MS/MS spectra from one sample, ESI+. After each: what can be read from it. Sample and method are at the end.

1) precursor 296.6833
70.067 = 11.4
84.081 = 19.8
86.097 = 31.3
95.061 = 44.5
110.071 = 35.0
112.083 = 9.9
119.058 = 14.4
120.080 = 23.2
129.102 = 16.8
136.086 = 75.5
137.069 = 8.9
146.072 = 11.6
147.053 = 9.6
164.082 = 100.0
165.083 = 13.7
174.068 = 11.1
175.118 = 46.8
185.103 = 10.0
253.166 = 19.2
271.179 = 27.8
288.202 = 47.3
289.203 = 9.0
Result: Low-mass fragments fit 86.097 C5H12N+, 84.081 C5H10N+. No formula scored well. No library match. tR 3.1 min.

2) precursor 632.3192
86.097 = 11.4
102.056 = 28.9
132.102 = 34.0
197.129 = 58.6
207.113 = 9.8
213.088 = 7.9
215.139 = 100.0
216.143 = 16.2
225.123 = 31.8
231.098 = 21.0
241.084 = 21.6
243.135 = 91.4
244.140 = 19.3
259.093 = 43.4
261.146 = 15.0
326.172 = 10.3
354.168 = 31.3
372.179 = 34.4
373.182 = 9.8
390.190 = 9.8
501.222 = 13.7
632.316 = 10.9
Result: Low-mass fragments fit 132.102 C6H14NO2+, 102.056 C4H8NO2+. No formula scored well. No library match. tR 3.1 min.

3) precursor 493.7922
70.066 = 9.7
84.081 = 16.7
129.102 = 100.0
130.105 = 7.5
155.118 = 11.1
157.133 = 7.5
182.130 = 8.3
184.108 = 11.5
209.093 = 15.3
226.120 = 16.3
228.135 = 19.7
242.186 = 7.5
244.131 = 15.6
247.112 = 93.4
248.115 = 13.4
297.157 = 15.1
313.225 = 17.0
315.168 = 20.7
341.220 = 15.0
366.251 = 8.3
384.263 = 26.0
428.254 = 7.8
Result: Low-mass fragments fit 155.118 C8H15N2O+, 84.081 C5H10N+. No formula scored well. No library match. tR 3.1 min.

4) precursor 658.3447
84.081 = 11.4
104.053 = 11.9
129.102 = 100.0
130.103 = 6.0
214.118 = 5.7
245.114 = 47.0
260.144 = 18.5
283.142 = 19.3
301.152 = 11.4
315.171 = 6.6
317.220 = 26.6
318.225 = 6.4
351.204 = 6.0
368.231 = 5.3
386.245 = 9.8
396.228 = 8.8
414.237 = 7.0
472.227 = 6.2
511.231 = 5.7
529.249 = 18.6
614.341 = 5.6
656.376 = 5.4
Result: Low-mass fragments fit 84.081 C5H10N+. No formula scored well. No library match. tR 3.1 min.

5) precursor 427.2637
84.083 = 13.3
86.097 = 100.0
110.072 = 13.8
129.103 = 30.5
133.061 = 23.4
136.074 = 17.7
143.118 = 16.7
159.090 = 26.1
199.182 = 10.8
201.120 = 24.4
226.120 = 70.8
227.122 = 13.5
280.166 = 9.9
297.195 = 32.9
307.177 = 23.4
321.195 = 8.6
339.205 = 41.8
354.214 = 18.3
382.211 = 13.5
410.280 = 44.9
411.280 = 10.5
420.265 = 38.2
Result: Low-mass fragments fit 159.090 C10H11N2+, 143.118 C7H15N2O+, 86.097 C5H12N+. No formula scored well. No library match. tR 3.2 min.

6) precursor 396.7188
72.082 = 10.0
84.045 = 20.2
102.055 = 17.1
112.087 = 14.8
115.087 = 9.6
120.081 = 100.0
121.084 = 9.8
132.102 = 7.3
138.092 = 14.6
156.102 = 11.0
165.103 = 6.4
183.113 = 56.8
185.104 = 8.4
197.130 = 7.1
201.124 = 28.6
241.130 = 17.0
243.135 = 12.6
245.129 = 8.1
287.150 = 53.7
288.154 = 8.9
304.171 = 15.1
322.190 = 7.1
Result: Low-mass fragments fit 156.102 C8H14NO2+, 138.092 C8H12NO+, 132.102 C6H14NO2+, 120.081 C8H10N+, 115.087 C5H11N2O+, 102.055 C4H8NO2+, 84.045 C4H6NO+, 72.082 C4H10N+. No formula scored well. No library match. tR 3.2 min.

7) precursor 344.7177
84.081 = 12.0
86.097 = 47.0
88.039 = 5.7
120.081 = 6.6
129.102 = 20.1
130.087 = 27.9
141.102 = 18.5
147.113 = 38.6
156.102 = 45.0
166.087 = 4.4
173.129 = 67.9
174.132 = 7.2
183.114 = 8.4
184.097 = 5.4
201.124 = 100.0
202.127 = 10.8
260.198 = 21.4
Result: Low-mass fragments fit 141.102 C7H13N2O+, 130.087 C6H12NO2+, 120.081 C8H10N+, 88.039 C3H6NO2+, 86.097 C5H12N+, 84.081 C5H10N+. No formula scored well. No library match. tR 3.2 min.

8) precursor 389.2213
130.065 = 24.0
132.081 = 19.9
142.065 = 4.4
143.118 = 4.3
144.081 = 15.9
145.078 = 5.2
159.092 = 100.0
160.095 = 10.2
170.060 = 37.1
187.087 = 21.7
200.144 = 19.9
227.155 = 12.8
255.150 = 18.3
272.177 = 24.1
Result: Low-mass fragments fit 144.081 C10H10N+, 132.081 C9H10N+, 130.065 C9H8N+. Tentative formulas, best first: C17H33N4O4S+ (score 0.47, explains 92%). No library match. tR 3.1 min.

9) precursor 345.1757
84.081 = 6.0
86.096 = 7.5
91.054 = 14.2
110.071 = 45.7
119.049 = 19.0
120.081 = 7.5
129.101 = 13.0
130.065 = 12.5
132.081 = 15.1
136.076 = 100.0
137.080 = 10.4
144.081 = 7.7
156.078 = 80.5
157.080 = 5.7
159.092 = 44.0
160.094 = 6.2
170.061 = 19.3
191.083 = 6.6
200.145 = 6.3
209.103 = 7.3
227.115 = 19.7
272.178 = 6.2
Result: Low-mass fragments fit 136.076 C8H10NO+, 132.081 C9H10N+, 130.065 C9H8N+, 120.081 C8H10N+, 91.054 C7H7+, 86.096 C5H12N+, 84.081 C5H10N+. No formula scored well. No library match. tR 3.1 min.

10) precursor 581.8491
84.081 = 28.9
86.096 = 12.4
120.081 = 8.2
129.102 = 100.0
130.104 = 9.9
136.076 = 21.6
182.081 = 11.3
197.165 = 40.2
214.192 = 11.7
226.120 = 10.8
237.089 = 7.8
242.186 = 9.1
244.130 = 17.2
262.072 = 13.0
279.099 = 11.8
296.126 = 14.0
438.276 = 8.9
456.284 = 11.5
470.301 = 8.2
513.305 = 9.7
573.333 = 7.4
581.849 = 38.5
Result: Low-mass fragments fit 136.076 C8H10NO+, 120.081 C8H10N+, 86.096 C5H12N+, 84.081 C5H10N+. No formula scored well. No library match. tR 3.2 min.

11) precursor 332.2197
86.097 = 31.9 "C5H12N+"
128.107 = 11.0 "C7H14NO+"
173.129 = 100.0 "C8H17N2O2+ (loss of C7H13NO3)"
174.132 = 8.4
Result: Tentatively Ser-Ile-Leu, CCC(C)C(NC(=O)C(N)CO)C(=O)NC(CC(C)C)C(=O)O or a related isomer (C15H29N3O5, [M+H]+). Estimated probability 0.51. tR 3.1 min.
Structure candidates for C15H29N3O5 [M+H]+, most likely first: Ser-Ile-Ile, CCC(C)C(NC(=O)C(NC(=O)C(N)CO)C(C)CC)C(=O)O (16%) | Ser-Ile-Leu, CCC(C)C(NC(=O)C(N)CO)C(=O)NC(CC(C)C)C(=O)O (10%) | Ser-Leu-Leu, CC(C)CC(NC(=O)C(CC(C)C)NC(=O)C(N)CO)C(=O)O (4%) | Ser-Leu-Ile, CCC(C)C(NC(=O)C(CC(C)C)NC(=O)C(N)CO)C(=O)O (4%) | other (66%)

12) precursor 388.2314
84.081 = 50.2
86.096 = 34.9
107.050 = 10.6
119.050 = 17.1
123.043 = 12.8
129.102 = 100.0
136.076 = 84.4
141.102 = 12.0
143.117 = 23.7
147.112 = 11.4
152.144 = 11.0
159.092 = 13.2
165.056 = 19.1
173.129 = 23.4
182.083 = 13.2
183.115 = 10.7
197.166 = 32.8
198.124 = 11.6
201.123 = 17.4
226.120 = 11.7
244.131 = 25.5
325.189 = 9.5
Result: Low-mass fragments fit 141.102 C7H13N2O+, 136.076 C8H10NO+, 86.096 C5H12N+, 84.081 C5H10N+. No formula scored well. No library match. tR 3.2 min.

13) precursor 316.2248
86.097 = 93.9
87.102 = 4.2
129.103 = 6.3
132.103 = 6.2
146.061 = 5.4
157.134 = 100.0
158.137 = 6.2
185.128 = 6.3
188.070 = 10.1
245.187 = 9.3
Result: Best ion formula, uncertain: C15H30N3O4+. A better scan would help confirm this. tR 3.1 min.

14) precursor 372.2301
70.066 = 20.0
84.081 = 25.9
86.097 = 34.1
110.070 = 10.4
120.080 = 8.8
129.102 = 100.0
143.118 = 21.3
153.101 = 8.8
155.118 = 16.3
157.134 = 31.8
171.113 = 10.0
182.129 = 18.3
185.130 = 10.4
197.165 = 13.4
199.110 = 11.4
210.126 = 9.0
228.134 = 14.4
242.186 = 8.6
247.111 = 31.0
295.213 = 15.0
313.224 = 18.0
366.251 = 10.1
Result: Low-mass fragments fit 155.118 C8H15N2O+, 143.118 C7H15N2O+, 120.080 C8H10N+, 84.081 C5H10N+. No formula scored well. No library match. tR 3.3 min.

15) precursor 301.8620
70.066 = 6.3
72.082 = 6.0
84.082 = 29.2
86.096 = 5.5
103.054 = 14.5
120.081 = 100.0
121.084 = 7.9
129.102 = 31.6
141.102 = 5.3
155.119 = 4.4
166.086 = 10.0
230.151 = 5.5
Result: Low-mass fragments fit 86.096 C5H12N+. No formula scored well. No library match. tR 3.2 min.

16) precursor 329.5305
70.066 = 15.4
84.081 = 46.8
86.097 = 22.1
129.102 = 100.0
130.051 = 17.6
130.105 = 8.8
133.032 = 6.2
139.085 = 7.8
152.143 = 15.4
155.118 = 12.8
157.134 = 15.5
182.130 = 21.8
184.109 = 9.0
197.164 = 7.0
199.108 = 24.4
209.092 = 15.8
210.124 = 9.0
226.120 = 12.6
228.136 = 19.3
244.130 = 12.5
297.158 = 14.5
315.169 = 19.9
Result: Low-mass fragments fit 86.097 C5H12N+, 84.081 C5H10N+. No formula scored well. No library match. tR 3.1 min.

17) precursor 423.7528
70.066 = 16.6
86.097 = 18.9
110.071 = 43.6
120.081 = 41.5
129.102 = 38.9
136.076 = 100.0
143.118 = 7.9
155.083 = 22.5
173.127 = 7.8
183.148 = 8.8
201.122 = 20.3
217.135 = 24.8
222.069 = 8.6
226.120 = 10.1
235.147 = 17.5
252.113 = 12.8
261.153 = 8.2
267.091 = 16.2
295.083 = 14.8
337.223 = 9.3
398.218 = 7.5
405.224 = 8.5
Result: Low-mass fragments fit 136.076 C8H10NO+, 120.081 C8H10N+, 86.097 C5H12N+. No formula scored well. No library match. tR 3.2 min.

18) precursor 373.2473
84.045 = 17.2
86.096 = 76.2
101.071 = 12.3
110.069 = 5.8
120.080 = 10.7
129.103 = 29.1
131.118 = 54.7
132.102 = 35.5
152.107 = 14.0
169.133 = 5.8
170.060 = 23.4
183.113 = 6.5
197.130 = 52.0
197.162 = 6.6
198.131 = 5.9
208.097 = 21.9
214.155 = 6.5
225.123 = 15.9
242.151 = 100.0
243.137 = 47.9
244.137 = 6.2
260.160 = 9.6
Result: Low-mass fragments fit 169.133 C9H17N2O+, 132.102 C6H14NO2+, 131.118 C6H15N2O+, 120.080 C8H10N+, 101.071 C4H9N2O+, 86.096 C5H12N+. No formula scored well. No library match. tR 3.1 min.

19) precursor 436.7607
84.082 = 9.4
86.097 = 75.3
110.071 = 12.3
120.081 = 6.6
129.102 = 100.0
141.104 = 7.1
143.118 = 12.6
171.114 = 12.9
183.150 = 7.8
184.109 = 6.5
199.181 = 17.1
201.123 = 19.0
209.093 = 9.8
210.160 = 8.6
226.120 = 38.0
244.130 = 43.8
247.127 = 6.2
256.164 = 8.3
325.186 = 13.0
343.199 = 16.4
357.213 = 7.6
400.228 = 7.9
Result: Low-mass fragments fit 143.118 C7H15N2O+, 120.081 C8H10N+, 86.097 C5H12N+. No formula scored well. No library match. tR 3.1 min.

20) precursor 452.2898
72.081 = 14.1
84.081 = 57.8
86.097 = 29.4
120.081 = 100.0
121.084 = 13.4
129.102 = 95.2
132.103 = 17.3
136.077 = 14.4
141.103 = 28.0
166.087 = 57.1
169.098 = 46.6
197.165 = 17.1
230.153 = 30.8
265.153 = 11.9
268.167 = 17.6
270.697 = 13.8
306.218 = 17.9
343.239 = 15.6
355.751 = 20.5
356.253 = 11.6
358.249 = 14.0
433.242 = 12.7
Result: Low-mass fragments fit 141.103 C7H13N2O+, 120.081 C8H10N+, 86.097 C5H12N+, 84.081 C5H10N+, 72.081 C4H10N+. No formula scored well. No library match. tR 3.2 min.

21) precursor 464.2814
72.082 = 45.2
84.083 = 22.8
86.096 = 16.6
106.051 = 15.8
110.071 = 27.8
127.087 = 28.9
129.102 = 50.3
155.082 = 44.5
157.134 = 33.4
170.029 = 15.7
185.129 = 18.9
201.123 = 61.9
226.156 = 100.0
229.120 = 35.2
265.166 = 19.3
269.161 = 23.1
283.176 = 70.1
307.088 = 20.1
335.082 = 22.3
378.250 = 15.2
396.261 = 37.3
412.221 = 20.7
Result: Low-mass fragments fit 157.134 C8H17N2O+, 86.096 C5H12N+. No formula scored well. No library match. tR 3.1 min.

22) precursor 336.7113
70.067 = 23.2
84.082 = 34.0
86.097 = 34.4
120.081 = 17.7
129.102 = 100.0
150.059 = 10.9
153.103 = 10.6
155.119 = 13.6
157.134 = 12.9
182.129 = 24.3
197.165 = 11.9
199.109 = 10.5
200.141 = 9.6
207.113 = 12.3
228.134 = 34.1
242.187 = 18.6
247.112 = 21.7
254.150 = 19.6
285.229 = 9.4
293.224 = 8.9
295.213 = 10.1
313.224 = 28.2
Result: Low-mass fragments fit 120.081 C8H10N+, 86.097 C5H12N+. No formula scored well. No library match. tR 3.2 min.

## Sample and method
Source: Homo sapiens
MS platform: maXis
Preparation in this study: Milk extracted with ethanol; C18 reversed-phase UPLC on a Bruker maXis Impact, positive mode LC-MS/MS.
Study design: Human breast milk from mothers of late preterm infants was profiled by untargeted metabolomics.
Material: breast milk
Method: C18 RP-UPLC, positive mode, Bruker maXis Impact
Extract: ethanol
Clinical group: healthy
